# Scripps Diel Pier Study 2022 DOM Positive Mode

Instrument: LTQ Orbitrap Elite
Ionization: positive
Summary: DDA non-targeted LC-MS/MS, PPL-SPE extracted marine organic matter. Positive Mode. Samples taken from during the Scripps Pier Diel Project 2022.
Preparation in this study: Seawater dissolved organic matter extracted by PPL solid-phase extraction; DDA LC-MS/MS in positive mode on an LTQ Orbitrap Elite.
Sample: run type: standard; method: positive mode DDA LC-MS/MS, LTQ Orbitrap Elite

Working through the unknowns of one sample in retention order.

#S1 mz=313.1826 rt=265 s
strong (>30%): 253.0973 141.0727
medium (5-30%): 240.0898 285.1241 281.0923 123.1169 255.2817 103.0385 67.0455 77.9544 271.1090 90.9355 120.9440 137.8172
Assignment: Low-mass fragments fit 123.1169 C9H15+, 103.0385 C4H7O3+. No formula scored well. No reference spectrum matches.

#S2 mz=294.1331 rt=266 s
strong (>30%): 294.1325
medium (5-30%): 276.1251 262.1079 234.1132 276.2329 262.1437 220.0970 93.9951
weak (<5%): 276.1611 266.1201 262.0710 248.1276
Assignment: Ion formula probably C15H20NO5+.

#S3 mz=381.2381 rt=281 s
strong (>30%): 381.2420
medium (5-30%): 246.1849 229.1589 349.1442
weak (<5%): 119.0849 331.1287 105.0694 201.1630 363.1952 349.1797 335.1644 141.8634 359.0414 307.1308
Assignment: Low-mass fragments fit 119.0849 C9H11+, 105.0694 C8H9+. No formula scored well. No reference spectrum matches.

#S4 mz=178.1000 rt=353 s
strong (>30%): 178.0982 [precursor]
medium (5-30%): 97.1006 [C7H13+ (CH4ClNO lost)] 125.0955 83.0850 [C6H11+ (C2H6ClNO lost)] 142.1221 [C8H16NO+ (HCl lost)]
weak (<5%): 107.0850 100.1115 [C6H14N+ (C2H3ClO lost)] 100.0751 [C5H10NO+ (C3H7Cl lost)] 86.0595 [C4H8NO+ (C4H9Cl lost)] 55.0539 [C4H7+] 69.0330 [C4H5O+]
Assignment: [M+H]+ of C8H16ClNO; best candidate, uncertain: 8-chlorooctanamide, NC(=O)CCCCCCCCl. Class: Fatty Acyls.
Ranked candidates for C8H16ClNO [M+H]+: 8-chlorooctanamide, NC(=O)CCCCCCCCl, p=63%; none of these, p=37%

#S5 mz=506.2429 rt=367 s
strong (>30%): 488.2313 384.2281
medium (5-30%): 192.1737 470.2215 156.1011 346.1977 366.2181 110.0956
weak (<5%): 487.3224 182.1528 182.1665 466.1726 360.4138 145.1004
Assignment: Losses from the precursor: H2O to 488.2313, 2 H2O to 470.2215. Candidate ion formulas, none certain: C23H42NO7P2+, score 0.69. The first would be C23H41NO7P2 as [M+H]+. Assuming C23H42NO7P2+: fragment formulas: 488.2313 C23H40NO6P2+, 470.2215 C23H38NO5P2+, 384.2281 C20H35NO4P+, 366.2181 C20H33NO3P+, 192.1737 C13H22N+, 156.1011 C8H14NO2+, 110.0956 C7H12N+. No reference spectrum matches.

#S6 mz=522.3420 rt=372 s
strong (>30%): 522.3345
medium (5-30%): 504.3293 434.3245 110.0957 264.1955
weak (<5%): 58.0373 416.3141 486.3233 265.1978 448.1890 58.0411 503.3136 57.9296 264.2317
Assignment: Losses from the precursor: H2O to 504.3293. Candidate ion formulas, none certain: C29H48NO7+, score 0.90. The first would be C29H47NO7 as [M+H]+. Assuming C29H48NO7+: fragment formulas: 504.3293 C29H46NO6+, 434.3245 C26H44NO4+, 416.3141 C26H42NO3+, 264.2317 C17H30NO+, 264.1955 C16H26NO2+, 110.0957 C7H12N+. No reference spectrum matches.

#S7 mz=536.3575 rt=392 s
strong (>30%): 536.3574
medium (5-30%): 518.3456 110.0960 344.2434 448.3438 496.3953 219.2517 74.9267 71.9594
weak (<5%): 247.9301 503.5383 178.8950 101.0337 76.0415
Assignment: Losses from the precursor: H2O to 518.3456. Low-mass fragments fit 110.0960 C7H12N+, 101.0337 C3H5N2O2+. Candidate ion formulas, none certain: C31H46N5O3+, score 0.10. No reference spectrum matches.

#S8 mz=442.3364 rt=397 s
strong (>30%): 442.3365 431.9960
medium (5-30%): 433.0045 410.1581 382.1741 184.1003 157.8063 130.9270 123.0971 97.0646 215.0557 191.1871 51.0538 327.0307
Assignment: The ion is C21H48NO8+. This scan alone may not settle the call.

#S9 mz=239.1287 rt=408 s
strong (>30%): 179.1062 [C11H15O2+ (C2H4O2 lost)] 207.1011 [C12H15O3+ (CH4O lost)] 239.1257 [precursor] 197.1174 211.1114 179.0698 [C10H11O3+ (C3H8O lost)] 181.0851 [C10H13O3+ (C3H6O lost)] 83.0851 [C6H11+] 211.0895
medium (5-30%): 151.1112 [C10H15O+ (C3H4O3 lost)] 197.1329 197.0967 165.0903 [C10H13O2+ (C3H6O2 lost)] 211.1473
Assignment: Ion C13H19O4+, likely [M+H]+ of C13H18O4; structure open.

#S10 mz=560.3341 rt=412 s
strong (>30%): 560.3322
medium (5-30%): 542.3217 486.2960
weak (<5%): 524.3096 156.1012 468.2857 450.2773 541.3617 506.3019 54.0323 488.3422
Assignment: Losses from the precursor: H2O to 542.3217, 2 H2O to 524.3096. Candidate ion formulas, none certain: C28H51NO8P+, score 0.78; C33H47NNaO5+, score 0.20. The first would be C28H50NO8P as [M+H]+. Assuming C28H51NO8P+: fragments: 542.3217 C28H49NO7P+, 524.3096 C28H47NO6P+, 486.2960 C25H45NO6P+, 468.2857 C25H43NO5P+, 156.1012 C8H14NO2+. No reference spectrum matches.

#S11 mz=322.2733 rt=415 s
strong (>30%): 322.2729 [precursor]
medium (5-30%): 254.2106 [C15H28NO2+ (C5H8 lost)] 252.1950 [C15H26NO2+ (C5H10 lost)] 186.1485 [C10H20NO2+] 184.1322 [C10H18NO2+]
weak (<5%): 118.0856 [C5H12NO2+] 130.0854 [C6H12NO2+] 69.0694 [C5H9+] 198.1486 [C11H20NO2+] 287.9995 101.0591 [C5H9O2+] 286.2289 312.0026 204.7834
Assignment: Ion C20H36NO2+, likely [M+H]+ of C20H35NO2; structure open.

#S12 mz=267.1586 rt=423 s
strong (>30%): 235.1320 [C14H19O3+ (CH4O lost)] 207.1370 [C13H19O2+ (C2H4O2 lost)] 267.1577 [precursor]
medium (5-30%): 193.1218 [C12H17O2+ (C3H6O2 lost)] 217.1217 [C14H17O2+ (CH6O2 lost)] 233.0378 239.1045 261.0327 129.0901 [C7H13O2+] 97.0641 [C6H9O+] 225.1284 239.1409 207.1015 [C12H15O3+ (C3H8O lost)] 249.1284
Assignment: Ion C15H23O4+, likely [M+H]+ of C15H22O4; structure open.

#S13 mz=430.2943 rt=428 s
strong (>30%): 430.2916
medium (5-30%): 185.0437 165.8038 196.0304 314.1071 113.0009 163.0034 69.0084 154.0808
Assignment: The ion is C26H40NO4+. This scan alone may not settle the call.

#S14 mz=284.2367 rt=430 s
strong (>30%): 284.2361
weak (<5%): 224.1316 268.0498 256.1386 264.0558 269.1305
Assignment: The ion is C20H30N+. This scan alone may not settle the call.

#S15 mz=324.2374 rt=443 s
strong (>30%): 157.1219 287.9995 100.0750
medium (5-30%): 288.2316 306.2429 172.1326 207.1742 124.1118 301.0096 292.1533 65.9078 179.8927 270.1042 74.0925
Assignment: Ion formula probably C15H34NO6+.

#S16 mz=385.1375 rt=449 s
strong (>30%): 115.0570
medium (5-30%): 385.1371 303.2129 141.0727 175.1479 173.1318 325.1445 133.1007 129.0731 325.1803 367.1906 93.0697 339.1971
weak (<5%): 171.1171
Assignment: Low-mass fragments fit 173.1318 C13H17+, 133.1007 C10H13+, 93.0697 C7H9+. No formula scored well. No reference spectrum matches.

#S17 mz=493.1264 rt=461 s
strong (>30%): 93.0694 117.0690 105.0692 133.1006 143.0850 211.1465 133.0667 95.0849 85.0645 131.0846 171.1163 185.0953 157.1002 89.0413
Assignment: Low-mass fragments fit 171.1163 C13H15+, 157.1002 C12H13+, 143.0850 C11H11+, 133.1006 C10H13+, 131.0846 C10H11+, 117.0690 C9H9+, 105.0692 C8H9+, 95.0849 C7H11+, 93.0694 C7H9+, 85.0645 C5H9O+. Candidate ion formulas, none certain: C30H21O7+, score 0.30; C22H25N2O9S+, score 0.15. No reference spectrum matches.

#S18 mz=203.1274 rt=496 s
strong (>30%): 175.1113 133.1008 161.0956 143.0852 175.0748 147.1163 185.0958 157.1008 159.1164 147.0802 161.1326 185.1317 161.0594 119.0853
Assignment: Ion formula probably C10H19O4+. Possibly formed in the source.

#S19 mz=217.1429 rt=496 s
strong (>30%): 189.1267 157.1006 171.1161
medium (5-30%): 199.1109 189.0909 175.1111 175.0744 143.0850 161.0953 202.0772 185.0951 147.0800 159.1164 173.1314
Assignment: Ion C11H21O4+, likely [M+H]+ of C11H20O4; structure open.

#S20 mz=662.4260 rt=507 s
strong (>30%): 630.3975 [C36H56NO8+ (CH4O lost)] 662.4300 [precursor]
medium (5-30%): 186.0755 [C8H12NO4+] 612.3891 [C36H54NO7+ (CH6O2 lost)] 562.3360 [C31H48NO8+]
weak (<5%): 204.0861 [C8H14NO5+] 544.3282 70.0432 96.0434 126.1271 594.3757 119.0846 171.1162 161.1320
Assignment: Ion formula probably C37H60NO9+.

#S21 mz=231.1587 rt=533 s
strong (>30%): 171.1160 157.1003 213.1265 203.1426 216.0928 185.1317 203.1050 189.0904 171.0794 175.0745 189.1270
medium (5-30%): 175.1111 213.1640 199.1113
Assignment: No formula scored well. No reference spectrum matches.

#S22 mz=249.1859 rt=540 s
strong (>30%): 249.1838 [precursor]
medium (5-30%): 213.1632 [C16H21+ (2 H2O lost)] 231.1736 [C16H23O+ (H2O lost)] 174.9520 203.1788 [C15H23+ (CH2O2 lost)] 221.1893 [C15H25O+ (CO lost)] 163.1476 [C12H19+ (C4H6O2 lost)] 189.1631 [C14H21+ (C2H4O2 lost)] 207.1736 [C14H23O+ (C2H2O lost)]
weak (<5%): 173.1321 [C13H17+ (C3H8O2 lost)] 177.1633 [C13H21+ (C3H4O2 lost)] 133.1006 [C10H13+] 147.1163 [C11H15+] 161.1319 [C12H17+ (C4H8O2 lost)]
Assignment: Ion C16H25O2+, likely [M+H]+ of C16H24O2; structure open.

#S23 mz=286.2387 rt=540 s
strong (>30%): 254.2107 [C15H28NO2+ (CH4O lost)]
medium (5-30%): 274.0775 232.9552 65.0780 185.1140 280.1241 69.9927 [C2NO2+]
Assignment: Ion formula probably C16H32NO3+. This scan alone may not settle the call.

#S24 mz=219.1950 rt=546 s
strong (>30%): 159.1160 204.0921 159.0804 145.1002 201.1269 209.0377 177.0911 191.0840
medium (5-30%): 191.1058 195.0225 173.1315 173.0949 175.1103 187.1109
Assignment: The ion is C12H27O3+. This scan alone may not settle the call.

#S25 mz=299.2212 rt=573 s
strong (>30%): 249.1841 [C16H25O2+ (CH6O2 lost)] 267.1946 [C16H27O3+ (CH4O lost)]
medium (5-30%): 231.1736 [C16H23O+ (CH8O3 lost)] 221.1892 [C15H25O+ (C2H6O3 lost)] 203.1787 [C15H23+ (C2H8O4 lost)] 213.1631 [C16H21+ (CH10O4 lost)]
weak (<5%): 281.2116 239.1426 147.1163 151.1111 133.1006 267.1399 281.1540 285.2049
Assignment: A weak lead: FA 16:2;O2 methyl ester, C17H30O4, [M+H]+.

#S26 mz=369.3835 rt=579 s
strong (>30%): 369.3826 [precursor] 324.3250 [C21H42NO+ (C2H7N lost)]
Assignment: Likely Stearamidopropyl dimethylamine, CCCCCCCCCCCCCCCCCC(=O)NCCCN(C)C or a close isomer (C23H48N2O, [M+H]+).
Ranked candidates for C23H48N2O [M+H]+: Stearamidopropyl dimethylamine, CCCCCCCCCCCCCCCCCC(=O)NCCCN(C)C, p=80%; none of these, p=20%

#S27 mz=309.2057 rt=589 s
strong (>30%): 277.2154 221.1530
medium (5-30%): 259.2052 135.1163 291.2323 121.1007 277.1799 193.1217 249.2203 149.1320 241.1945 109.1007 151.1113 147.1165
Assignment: The ion is C18H29O4+.

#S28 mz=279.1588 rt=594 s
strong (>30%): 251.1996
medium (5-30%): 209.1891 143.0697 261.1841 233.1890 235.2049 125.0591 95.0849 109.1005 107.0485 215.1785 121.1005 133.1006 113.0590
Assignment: Ion C16H23O4+, likely [M+H]+ of C16H22O4; structure open.

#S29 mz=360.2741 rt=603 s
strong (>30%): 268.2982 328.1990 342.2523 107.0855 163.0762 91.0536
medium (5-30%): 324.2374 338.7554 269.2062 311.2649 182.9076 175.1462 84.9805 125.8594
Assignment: Low-mass fragments fit 107.0855 C8H11+, 91.0536 C7H7+. Often a marker: 91.0536 (benzyl or tropylium); isomers are possible. No formula scored well. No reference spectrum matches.
